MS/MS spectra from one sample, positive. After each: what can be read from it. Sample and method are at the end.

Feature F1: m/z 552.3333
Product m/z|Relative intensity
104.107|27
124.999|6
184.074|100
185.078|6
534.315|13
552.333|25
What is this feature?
A weak lead: LPC 18:2;O2, C26H50NO9P, [M+H]+. Confidence 0.89. Observed at 319 s.
Annotated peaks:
  104.107 C5H14NO+
  124.999 C2H6O4P+
  184.074 C5H15NO4P+
  534.315 C26H49NO8P+ loss of H2O
  552.333 C26H51NO9P+ precursor

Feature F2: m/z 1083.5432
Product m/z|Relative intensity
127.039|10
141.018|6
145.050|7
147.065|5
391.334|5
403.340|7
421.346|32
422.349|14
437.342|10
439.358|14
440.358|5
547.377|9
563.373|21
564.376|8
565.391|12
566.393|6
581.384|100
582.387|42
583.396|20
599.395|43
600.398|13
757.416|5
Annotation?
Ion formula probably C54H83O22+. Much of the strong signal is not assigned to this ion. Observed at 332 s.

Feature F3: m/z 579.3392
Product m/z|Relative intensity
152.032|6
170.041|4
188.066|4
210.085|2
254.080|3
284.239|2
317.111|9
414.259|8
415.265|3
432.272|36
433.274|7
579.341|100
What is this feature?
C32H48N2NaO6+; most likely C32H48N2O6 as [M+Na]+. No structure assigned. Class: Carboxylic acids and derivatives. Another ion of the same compound would help confirm this. Confidence 0.87. Observed at 466 s.
Annotated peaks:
  152.032 C5H7NNaO3+
  170.041 C5H9NNaO4+
  254.080 C15H12NO3+
  317.111 C14H18N2NaO5+
  414.259 C23H37NNaO4+ loss of C9H11NO2
  579.341 C32H48N2NaO6+ precursor

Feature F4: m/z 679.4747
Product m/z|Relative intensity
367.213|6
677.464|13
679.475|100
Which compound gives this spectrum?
Ion formula probably C37H68NaO9+. Another ion of the same compound would help confirm this. Observed at 548 s.

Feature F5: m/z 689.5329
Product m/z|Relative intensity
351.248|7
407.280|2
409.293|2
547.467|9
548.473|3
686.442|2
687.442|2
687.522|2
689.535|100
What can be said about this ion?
Ion formula probably C40H74NaO7+. Observed at 654 s.
Annotated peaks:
  351.248 C19H36NaO4+
  407.280 C24H39O5+
  547.467 C33H64NaO4+ loss of C7H10O3
  689.535 C40H74NaO7+ precursor

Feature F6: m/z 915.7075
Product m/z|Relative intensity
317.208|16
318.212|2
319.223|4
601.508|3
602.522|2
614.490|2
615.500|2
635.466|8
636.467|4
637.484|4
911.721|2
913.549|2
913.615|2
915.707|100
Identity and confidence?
Ion formula probably C57H96NaO7+. Observed at 677 s.
Annotated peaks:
  317.208 C18H30NaO3+
  319.223 C18H32NaO3+
  615.500 C39H67O5+
  637.484 C41H65O5+
  915.707 C57H96NaO7+ precursor

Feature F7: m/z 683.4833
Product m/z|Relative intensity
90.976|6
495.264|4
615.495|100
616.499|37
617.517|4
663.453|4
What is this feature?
Ranked ion formulas (unconfirmed): C39H72O5PS+, score 0.09. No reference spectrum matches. Observed at 719 s.

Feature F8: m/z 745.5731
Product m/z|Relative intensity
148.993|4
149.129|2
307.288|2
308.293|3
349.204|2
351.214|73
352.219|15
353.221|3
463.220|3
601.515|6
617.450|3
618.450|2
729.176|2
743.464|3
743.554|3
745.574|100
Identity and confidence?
Ranked ion formulas (unconfirmed): C44H77N2O7+, score 0.10. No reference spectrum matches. Observed at 750 s.

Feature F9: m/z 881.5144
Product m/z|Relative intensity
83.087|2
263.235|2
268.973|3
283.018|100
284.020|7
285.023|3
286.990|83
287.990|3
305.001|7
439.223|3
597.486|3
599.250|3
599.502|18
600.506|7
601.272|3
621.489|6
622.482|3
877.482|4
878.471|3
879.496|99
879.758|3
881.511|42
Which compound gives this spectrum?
C45H79NaO13P+; most likely C45H79O13P as [M+Na]+. No structure assigned. This scan alone may not settle the call. Confidence 0.72. Observed at 781 s.
Annotated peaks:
  283.018 C6H13NaO9P+
  881.511 C45H79NaO13P+ precursor

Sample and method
Source given for the study: food metagenome
Acquired on: maXis
Run details: method: C18 reverse phase UHPLC, ESI positive, Bruker maXis impact HD; extract: ethanol-water (19:1); material: Chickpeas_dry_cooked_NS_as_to_fat_added_in_cooking; setting: solid material, frozen; food category: food_source_plant
Dataset: GFOP - Food - Beverage - Data set 1
Accession: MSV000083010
